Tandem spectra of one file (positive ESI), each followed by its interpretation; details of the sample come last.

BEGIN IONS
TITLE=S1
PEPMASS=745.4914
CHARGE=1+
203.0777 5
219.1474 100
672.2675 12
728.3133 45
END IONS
Tentatively CC(C)(C)c1cc(O)ccc1Cn1c(=O)n(Cc2cc(C(C)(C)C)c(O)c(C(C)(C)C)c2)c(=O)n(Cc2cc(C(C)(C)C)c(O)c(C(C)(C)C)c2)c1=O or a related isomer (C44H61N3O6, [M+NH4]+). Another ion of the same compound would help confirm this. tR 660 s.
Peak formulas, by exact mass: 203.0777 C6H11N4O4+

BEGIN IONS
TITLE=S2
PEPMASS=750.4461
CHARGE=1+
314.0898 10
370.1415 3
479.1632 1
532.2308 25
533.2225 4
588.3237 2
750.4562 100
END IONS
Best ion formula, uncertain: C44H61N3NaO6+. A better scan would help confirm this. tR 661 s.

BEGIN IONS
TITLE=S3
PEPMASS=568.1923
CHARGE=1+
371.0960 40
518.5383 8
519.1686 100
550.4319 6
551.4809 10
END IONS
Likely siloxane background ion. A better scan would help confirm this. tR 664 s.

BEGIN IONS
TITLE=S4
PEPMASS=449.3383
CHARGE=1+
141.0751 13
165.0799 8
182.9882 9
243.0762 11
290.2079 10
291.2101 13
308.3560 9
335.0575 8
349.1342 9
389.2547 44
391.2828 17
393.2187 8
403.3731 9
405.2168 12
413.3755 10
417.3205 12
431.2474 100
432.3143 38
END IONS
Best ion formula, uncertain: C26H45N2O4+. tR 670 s.

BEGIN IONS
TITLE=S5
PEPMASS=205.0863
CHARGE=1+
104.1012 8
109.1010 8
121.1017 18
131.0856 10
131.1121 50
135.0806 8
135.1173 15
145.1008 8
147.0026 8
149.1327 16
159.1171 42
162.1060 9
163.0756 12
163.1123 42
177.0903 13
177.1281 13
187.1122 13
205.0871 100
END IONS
Best ion formula, uncertain: C12H13O3+. A better scan would help confirm this. tR 675 s.

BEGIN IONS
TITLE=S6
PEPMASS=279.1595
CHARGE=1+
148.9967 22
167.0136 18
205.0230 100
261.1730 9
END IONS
Best ion formula, uncertain: C16H23O4+. Much of the strong signal is not assigned to this ion. tR 683 s.

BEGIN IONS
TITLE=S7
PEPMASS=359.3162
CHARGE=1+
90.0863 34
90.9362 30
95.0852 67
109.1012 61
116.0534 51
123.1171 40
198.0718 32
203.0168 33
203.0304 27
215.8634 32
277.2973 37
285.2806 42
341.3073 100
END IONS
Probably MG 18:0, C21H42O4, as [M+H]+. tR 699 s.
Peak formulas, by exact mass: 95.0852 C7H11+ | 109.1012 C8H13+ | 123.1171 C9H15+ | 285.2806 C18H37O2+ (loss of C3H6O2) | 341.3073 C21H41O3+ (loss of H2O)

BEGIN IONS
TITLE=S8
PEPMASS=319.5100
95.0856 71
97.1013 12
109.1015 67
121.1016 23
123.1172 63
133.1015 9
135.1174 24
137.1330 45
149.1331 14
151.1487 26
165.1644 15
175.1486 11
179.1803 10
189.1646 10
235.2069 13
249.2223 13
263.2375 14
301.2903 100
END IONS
Fragments with one fitting formula: 109.1015 C8H13+, 97.1013 C7H13+, 95.0856 C7H11+. tR 709 s.

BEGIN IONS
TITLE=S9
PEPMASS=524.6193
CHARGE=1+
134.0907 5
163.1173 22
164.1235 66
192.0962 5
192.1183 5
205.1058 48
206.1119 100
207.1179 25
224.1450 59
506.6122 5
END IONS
Likely inorganic or metal-containing ion. A better scan would help confirm this. tR 712 s.

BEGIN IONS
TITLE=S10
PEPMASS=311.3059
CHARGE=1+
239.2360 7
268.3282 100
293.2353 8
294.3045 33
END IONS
Ion formula C19H39N2O+; adduct and structure open. A better scan would help confirm this. Much of the strong signal is not assigned to this ion. tR 715 s.

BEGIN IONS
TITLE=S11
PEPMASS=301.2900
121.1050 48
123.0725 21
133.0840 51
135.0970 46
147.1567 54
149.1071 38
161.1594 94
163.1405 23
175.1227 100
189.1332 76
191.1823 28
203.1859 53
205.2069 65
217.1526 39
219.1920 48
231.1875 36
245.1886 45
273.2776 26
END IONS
Ion formula C22H37+; adduct and structure open. A better scan would help confirm this. tR 716 s.

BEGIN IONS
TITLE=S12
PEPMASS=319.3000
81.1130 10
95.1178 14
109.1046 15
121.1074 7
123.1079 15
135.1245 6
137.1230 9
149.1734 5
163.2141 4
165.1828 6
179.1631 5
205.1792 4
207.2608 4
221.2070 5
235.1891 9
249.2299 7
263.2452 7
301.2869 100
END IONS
Ion formula C22H39O+; adduct and structure open. A better scan would help confirm this. tR 718 s.

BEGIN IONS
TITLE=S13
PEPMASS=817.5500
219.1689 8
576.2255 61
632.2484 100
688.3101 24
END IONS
Best ion formula, uncertain: C48H73N4O7+. A better scan would help confirm this. Much of the strong signal is not assigned to this ion. tR 718 s.

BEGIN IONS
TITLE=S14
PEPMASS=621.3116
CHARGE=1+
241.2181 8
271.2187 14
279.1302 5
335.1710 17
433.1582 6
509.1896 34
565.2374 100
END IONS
Ion formula C33H51O7P2+; adduct and structure open. A better scan would help confirm this. tR 720 s.

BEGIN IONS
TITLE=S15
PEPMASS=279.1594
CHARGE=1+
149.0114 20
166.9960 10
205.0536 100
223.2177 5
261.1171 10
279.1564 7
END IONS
Ion formula C16H23O4+; adduct and structure open. A better scan would help confirm this. Much of the strong signal is not assigned to this ion. tR 724 s.

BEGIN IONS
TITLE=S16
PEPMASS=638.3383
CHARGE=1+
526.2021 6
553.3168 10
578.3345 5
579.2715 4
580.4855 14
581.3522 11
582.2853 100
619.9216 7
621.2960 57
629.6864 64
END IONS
Best ion formula, uncertain: C33H54NO7P2+. Another ion of the same compound would help confirm this. tR 727 s.

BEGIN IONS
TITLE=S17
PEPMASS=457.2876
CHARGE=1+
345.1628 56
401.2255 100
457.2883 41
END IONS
C28H42O3P+; most likely C28H41O3P as [M+H]+. No structure assigned. tR 735 s.
Peak formulas, by exact mass: 345.1628 C20H26O3P+ (loss of C8H16) | 401.2255 C24H34O3P+ (loss of C4H8) | 457.2883 C28H42O3P+ (precursor)
Candidates for C28H41O3P [M+H]+, with the chance of each: CC(C)(C)c1cc(C(C)(C)C)c2op(O)oc3c(C(C)(C)C)cc(C(C)(C)C)cc3c2c1: 0.27 | not listed: 0.73

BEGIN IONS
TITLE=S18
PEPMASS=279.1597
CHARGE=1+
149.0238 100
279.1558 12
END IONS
Tentatively Dibutyl phthalate, CCCCOC(=O)c1ccccc1C(=O)OCCCC or a related isomer (C16H22O4, [M+H]+). tR 753 s.
Peak formulas, by exact mass: 149.0238 C8H5O3+ (loss of C8H18O)
Candidates for C16H22O4 [M+H]+, with the chance of each: Dibutyl phthalate, CCCCOC(=O)c1ccccc1C(=O)OCCCC: 0.52 | Diisobutyl phthalate, CC(C)COC(=O)c1ccccc1C(=O)OCC(C)C: 0.07 | MEHP, CCCCC(CC)COC(=O)c1ccccc1C(=O)O: 0.05 | not listed: 0.36

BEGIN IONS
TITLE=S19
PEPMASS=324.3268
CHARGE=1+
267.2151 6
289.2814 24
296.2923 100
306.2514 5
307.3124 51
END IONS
Ion formula C21H42NO+; adduct and structure open. A better scan would help confirm this. tR 763 s.

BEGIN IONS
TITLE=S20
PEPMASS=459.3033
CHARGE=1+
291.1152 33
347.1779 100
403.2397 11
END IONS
Best ion formula, uncertain: C28H44O3P+. tR 771 s.
Peak formulas, by exact mass: 291.1152 C16H20O3P+ (loss of C12H24) | 347.1779 C20H28O3P+ (loss of C8H16) | 403.2397 C24H36O3P+ (loss of C4H8)
Candidates for C28H43O3P [M+H]+, with the chance of each: bis(2,4-ditert-butylphenyl) hydrogen phosphite, CC(C)(C)c1ccc(OP(O)Oc2ccc(C(C)(C)C)cc2C(C)(C)C)c(C(C)(C)C)c1: 0.45 | not listed: 0.55

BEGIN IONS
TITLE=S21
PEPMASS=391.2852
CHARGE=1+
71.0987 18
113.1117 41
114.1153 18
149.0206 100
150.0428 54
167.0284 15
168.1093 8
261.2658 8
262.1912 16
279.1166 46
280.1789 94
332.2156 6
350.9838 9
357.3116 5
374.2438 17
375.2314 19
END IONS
Best ion formula, uncertain: C24H39O4+. A better scan would help confirm this. Much of the strong signal is not assigned to this ion. tR 779 s.

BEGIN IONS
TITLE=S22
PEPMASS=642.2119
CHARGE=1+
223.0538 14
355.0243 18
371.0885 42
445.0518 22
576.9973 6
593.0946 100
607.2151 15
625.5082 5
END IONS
Likely siloxane background ion. A better scan would help confirm this. tR 783 s.

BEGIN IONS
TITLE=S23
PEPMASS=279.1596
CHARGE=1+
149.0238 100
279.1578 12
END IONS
C16H23O4+; most likely C16H22O4 as [M+H]+. No structure assigned. Likely class: Benzene and substituted derivatives. tR 783 s.
Peak formulas, by exact mass: 149.0238 C8H5O3+ (loss of C8H18O) | 279.1578 C16H23O4+ (precursor)
Candidates for C16H22O4 [M+H]+, with the chance of each: Dibutyl phthalate, CCCCOC(=O)c1ccccc1C(=O)OCCCC: 0.30 | Diisobutyl phthalate, CC(C)COC(=O)c1ccccc1C(=O)OCC(C)C: 0.05 | Octyl hydrogen phthalate, CCCCCCCCOC(=O)c1ccccc1C(=O)O: 0.05 | not listed: 0.60

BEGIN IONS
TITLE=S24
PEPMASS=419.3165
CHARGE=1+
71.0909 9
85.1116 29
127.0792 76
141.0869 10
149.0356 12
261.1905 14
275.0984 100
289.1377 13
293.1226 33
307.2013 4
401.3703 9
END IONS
Ion formula C26H43O4+; adduct and structure open. A better scan would help confirm this. Much of the strong signal is not assigned to this ion. tR 797 s.

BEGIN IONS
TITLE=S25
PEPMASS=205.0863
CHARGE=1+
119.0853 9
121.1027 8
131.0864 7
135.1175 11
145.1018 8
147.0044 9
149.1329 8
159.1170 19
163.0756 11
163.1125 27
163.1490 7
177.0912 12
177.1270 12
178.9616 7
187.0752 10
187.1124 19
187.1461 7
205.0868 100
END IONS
Best ion formula, uncertain: C12H13O3+. A better scan would help confirm this. tR 797 s.

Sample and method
Mass spectrometer: LTQ Velos ETD
Study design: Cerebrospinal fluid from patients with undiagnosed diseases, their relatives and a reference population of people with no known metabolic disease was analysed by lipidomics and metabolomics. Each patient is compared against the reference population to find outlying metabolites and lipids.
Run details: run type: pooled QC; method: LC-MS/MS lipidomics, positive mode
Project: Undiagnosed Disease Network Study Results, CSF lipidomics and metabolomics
